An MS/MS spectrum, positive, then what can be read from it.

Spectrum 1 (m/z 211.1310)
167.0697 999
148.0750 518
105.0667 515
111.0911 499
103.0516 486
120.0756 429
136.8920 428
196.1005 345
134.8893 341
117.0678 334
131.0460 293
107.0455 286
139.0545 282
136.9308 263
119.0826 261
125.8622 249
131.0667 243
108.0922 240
Best ion formula, uncertain: C10H20NaO3+. Some main peaks are unassigned, so the spectrum may be mixed. Elutes at 7.0 min.

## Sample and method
Listed for the study as a whole: rat, mouse
Mass spectrometer: 6530 QTOF/MS
Preparation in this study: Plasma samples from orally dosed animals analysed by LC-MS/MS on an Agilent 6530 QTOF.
Material: plasma
Time: 1 h
Title: sildenafil oral dosing in vivo data at rat, mouse
